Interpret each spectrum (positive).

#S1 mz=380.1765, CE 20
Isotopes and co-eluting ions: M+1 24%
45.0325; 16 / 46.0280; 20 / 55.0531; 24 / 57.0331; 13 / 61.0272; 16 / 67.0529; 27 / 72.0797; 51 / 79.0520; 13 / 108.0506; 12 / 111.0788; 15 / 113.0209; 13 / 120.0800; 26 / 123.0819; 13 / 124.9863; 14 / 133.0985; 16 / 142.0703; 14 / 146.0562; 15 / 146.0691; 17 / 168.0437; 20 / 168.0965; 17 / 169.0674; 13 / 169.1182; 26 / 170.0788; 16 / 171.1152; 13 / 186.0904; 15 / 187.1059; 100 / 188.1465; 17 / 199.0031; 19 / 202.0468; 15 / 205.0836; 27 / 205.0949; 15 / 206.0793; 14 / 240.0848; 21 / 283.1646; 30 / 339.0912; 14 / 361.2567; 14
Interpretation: Fragments with one fitting formula: 72.0797 C4H10N+, 61.0272 C2H5O2+, 57.0331 C3H5O+, 55.0531 C4H7+, 45.0325 C2H5O+. Eluted at 7.2 min.

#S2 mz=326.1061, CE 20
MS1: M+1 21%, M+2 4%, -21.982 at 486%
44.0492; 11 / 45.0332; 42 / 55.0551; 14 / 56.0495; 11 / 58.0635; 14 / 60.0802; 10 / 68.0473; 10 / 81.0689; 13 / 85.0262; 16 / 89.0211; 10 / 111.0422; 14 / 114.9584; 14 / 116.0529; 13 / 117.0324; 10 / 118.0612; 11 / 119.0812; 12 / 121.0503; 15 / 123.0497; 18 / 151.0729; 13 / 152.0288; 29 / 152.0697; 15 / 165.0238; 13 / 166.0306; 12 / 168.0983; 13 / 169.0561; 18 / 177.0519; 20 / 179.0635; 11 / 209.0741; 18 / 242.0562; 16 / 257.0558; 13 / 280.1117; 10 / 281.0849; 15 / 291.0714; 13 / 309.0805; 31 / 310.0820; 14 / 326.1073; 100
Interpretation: Tentatively indol-3-ylacetylglutamine, NC(=O)CCC(NC(=O)Cc1c[nH]c2ccccc12)C(=O)O (C15H17N3O4, [M+Na]+). Likely class: Carboxylic acids and derivatives. This ion alone may not settle the call. Estimated probability 0.68. Eluted at 7.2 min.
Peak formulas, by exact mass: 326.1073: C15H17N3NaO4+ precursor; 309.0805: C15H14N2NaO4+ (loss of NH3); 281.0849: C14H14N2NaO3+ (loss of CH3NO); 257.0558: C13H9N2O4+ (loss of C2H8NNa); 169.0561: C5H10N2NaO3+; 152.0697: C8H10NO2+; 121.0503: C4H9O4+; 60.0802: C3H10N+; 58.0635: C3H8N+; 56.0495: C3H6N+; 55.0551: C4H7+; 45.0332: C2H5O+; 44.0492: C2H6N+

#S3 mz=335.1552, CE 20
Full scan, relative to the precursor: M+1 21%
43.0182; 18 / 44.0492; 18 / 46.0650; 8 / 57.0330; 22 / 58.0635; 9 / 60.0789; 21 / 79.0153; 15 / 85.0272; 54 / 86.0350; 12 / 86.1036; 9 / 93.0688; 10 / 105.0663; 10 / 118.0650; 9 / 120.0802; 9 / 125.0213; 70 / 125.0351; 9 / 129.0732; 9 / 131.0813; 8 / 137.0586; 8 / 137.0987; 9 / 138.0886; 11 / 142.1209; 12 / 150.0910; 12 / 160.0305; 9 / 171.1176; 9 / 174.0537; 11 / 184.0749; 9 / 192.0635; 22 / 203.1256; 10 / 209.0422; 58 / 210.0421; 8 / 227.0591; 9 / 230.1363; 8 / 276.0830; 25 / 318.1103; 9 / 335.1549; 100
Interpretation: Mass differences fit C3H9N to 276.0830. Fragments with one fitting formula: 60.0789 C3H10N+, 58.0635 C3H8N+, 57.0330 C3H5O+, 46.0650 C2H8N+, 44.0492 C2H6N+, 43.0182 C2H3O+. Eluted at 7.2 min.

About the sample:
Sample origin: Homo sapiens
Acquired on: Bruker TIMS tof MS
This injection: extract: untreated raw urine; material: urine; factor: Metabolite peak Area; chromatography: Reversed phase; Bruker Intensity Solo 1.8 C18-2 (2.1 × 100 mm 1.8 μm 90 Å); sample source: Urine
Project: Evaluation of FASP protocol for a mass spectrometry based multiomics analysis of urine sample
